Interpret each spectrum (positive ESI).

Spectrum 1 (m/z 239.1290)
81.0689|676
85.0618|1271
105.0332|8827 (C7H5O+ (C6H14O3 lost))
106.0377|561
121.1024|578
123.0449|544 (C7H7O2+ (C6H12O2 lost))
156.1104|693
161.9599|611
163.0761|9999 (C10H11O2+ (C3H8O2 lost))
164.0802|875
185.0824|611
189.0116|611
195.0443|578
199.0936|561
205.1151|1402
217.0928|578
230.1004|842
235.0039|643
Result: C13H19O4+; most likely C13H18O4 as [M+H]+. No structure assigned. A better scan would help confirm this. Estimated probability 0.93. RT = 4.1 min.
Ranked candidates for C13H18O4 [M+H]+: 0.17 1-(2-hydroxypropoxy)propan-2-yl benzoate, CC(O)COCC(C)OC(=O)c1ccccc1; 0.08 1-(1-hydroxypropan-2-yloxy)propan-2-yl benzoate, CC(CO)OCC(C)OC(=O)c1ccccc1; 0.08 2-(2-hydroxypropoxy)propyl benzoate, CC(O)COC(C)COC(=O)c1ccccc1; 0.05 3-(3-hydroxypropoxy)propyl benzoate, O=C(OCCCOCCCO)c1ccccc1; 0.04 2-(1-hydroxypropan-2-yloxy)propyl benzoate, CC(CO)OC(C)COC(=O)c1ccccc1; 0.58 none of these

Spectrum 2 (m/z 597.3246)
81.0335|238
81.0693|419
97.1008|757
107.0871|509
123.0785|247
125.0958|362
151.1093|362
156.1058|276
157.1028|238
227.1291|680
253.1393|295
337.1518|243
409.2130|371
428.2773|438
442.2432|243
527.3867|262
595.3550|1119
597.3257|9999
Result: Tentative composition C29H50NaO11+. A better scan would help confirm this. RT = 4.4 min

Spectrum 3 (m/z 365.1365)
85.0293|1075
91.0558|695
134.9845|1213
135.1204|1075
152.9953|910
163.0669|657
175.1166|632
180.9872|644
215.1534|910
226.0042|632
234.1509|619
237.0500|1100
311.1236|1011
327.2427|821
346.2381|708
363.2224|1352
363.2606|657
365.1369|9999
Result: Tentative composition C20H22NaO5+. A better scan would help confirm this. RT = 4.4 min

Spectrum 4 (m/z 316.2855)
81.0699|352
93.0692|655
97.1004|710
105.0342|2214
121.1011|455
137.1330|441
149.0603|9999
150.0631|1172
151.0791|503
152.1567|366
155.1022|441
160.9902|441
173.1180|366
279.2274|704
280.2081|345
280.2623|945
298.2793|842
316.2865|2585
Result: The ion is C18H38NO3+. A better scan would help confirm this. RT = 4.2 min

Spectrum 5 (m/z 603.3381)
83.0853|751 (C6H11+)
97.1009|1521 (C7H13+)
125.0961|3088 (C8H13O+)
151.0380|739
171.0989|900
189.1132|1788 (C9H17O4+)
227.1289|7367 (C12H19O4+)
228.1301|1598
365.1385|829
397.2261|7709
415.2336|9999 (C21H35O8+ (C9H16O4 lost))
416.2384|1872
549.3036|1061
567.3170|2325 (C30H47O10+ (2 H2O lost))
568.3201|2147
585.3291|3733 (C30H49O11+ (H2O lost))
586.3314|889
601.3751|715
Result: Tentative composition C30H51O12+. RT = 4.5 min

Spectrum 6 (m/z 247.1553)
89.0225|9999 (C3H5O3+ (C9H18O2 lost))
97.0651|589 (C6H9O+ (C6H14O4 lost))
128.0526|532
133.1027|560
134.0944|848
145.0880|3820
146.0587|603
147.0565|517
148.0865|532
151.0510|546
155.0613|1365
162.0668|517
170.0606|560
201.1507|503
211.1777|776
225.2075|833
228.0685|575
230.1389|589
Result: C12H23O5+; most likely C12H22O5 as [M+H]+. No structure assigned. A better scan would help confirm this. Estimated probability 0.89. RT = 4.1 min.
Ranked candidates for C12H22O5 [M+H]+: 0.15 dibutyl (s)-malate, CCCCOC(=O)CC(O)C(=O)OCCCC; 0.05 butyl 2-(2-butoxy-2-oxoethoxy)acetate, CCCCOC(=O)COCC(=O)OCCCC; 0.80 none of these

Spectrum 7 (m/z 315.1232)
81.0710|677 (C6H9+)
95.0843|1410
97.0654|416 (C6H9O+)
97.1016|402 (C7H13+)
99.0804|543 (C6H11O+)
105.0324|2052
107.0842|797
119.0865|585 (C9H11+ (C9H8O5 lost))
145.1077|444
148.9384|345
149.0607|9999 (C9H9O2+ (C9H10O3 lost))
150.0635|895
151.0610|451 (C5H11O5+ (C13H8 lost))
151.1130|585
214.0879|437
258.1032|345
277.2156|677
279.1905|465
Result: Likely Diethylene glycol dibenzoate, O=C(OCCOCCOC(=O)c1ccccc1)c1ccccc1 or a close isomer (C18H18O5, [M+H]+). Estimated probability 0.75. RT = 4.4 min.
Ranked candidates for C18H18O5 [M+H]+: 0.43 Diethylene glycol dibenzoate, O=C(OCCOCCOC(=O)c1ccccc1)c1ccccc1; 0.57 none of these

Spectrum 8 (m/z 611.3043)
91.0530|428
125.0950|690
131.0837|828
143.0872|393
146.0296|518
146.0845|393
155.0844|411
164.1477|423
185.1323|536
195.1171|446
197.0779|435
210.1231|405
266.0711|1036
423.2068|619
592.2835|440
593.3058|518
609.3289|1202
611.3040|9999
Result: The ion is C29H48NaO12+. Another ion of the same compound would help confirm this. RT = 4.3 min

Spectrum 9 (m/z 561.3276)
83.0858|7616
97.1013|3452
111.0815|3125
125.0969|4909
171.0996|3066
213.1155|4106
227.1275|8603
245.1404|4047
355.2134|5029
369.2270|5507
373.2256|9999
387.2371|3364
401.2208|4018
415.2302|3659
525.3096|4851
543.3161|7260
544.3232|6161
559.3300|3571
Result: The ion is C28H49O11+. A better scan would help confirm this. RT = 4.2 min

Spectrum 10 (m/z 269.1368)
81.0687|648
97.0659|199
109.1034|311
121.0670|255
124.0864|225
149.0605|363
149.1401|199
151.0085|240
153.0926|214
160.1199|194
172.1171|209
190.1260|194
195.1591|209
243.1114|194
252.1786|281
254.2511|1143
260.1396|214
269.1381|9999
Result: By mass alone: 149.1401 C5H17N4O+, 124.0864 C6H10N3+. RT = 4.1 min

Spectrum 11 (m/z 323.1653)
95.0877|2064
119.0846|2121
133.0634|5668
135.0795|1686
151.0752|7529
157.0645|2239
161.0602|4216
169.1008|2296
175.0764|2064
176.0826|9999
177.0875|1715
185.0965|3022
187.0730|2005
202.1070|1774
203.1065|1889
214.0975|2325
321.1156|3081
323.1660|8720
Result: Tentative composition C21H23O3+. RT = 4.5 min

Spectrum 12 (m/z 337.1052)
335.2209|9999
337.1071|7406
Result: Tentative composition C18H18NaO5+. Another ion of the same compound would help confirm this. RT = 4.5 min

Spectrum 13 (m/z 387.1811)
85.0282|353
91.0386|306
93.0709|1178 (C7H9+)
103.0493|311
105.0316|334
105.0703|9999 (C8H9+)
106.0750|515
119.0497|343
121.0643|1587 (C8H9O+)
123.1168|302
129.0559|399
145.0994|366
229.1063|547 (C11H17O5+ (C11H10O lost))
231.1201|348
385.1772|302
Result: C22H27O6+; most likely C22H26O6 as [M+H]+. No structure assigned. A better scan would help confirm this. Estimated probability 0.77. RT = 4.0 min.
Ranked candidates for C22H26O6 [M+H]+: 0.28 Cc1ccc(C2OC3COC(c4ccc(C)cc4)OC3C(C(O)CO)O2)cc1; 0.07 Cc1cccc(C2OC3COC(c4cccc(C)c4)OC3C(C(O)CO)O2)c1; 0.04 Cc1ccc(C2OC3COC(c4ccccc4C)OC3C(C(O)CO)O2)cc1; 0.03 Cc1ccccc1C1OC2COC(c3ccccc3C)OC2C(C(O)CO)O1; 0.58 none of these

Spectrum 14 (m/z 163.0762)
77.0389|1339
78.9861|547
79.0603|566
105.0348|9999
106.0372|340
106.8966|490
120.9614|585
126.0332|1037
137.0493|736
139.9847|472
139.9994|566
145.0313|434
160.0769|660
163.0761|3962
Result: The ion is C10H11O2+. A better scan would help confirm this. RT = 4.3 min

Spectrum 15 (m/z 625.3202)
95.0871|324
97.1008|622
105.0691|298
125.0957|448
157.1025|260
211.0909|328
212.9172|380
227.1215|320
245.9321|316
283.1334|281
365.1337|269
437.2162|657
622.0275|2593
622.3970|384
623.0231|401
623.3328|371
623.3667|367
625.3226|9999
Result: Tentative composition C30H50NaO12+. A better scan would help confirm this. RT = 4.5 min

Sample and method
Sample origin: Homo sapiens
Mass spectrometer: maXis
Preparation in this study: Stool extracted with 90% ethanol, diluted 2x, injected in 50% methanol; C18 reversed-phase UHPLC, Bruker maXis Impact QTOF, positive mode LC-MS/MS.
This injection: cesarean delivery: No; extract: 90% ethanol; treatment: antibiotic use: <1 month; clinical group: rotavirus vaccine non-responder; material: stool
Project: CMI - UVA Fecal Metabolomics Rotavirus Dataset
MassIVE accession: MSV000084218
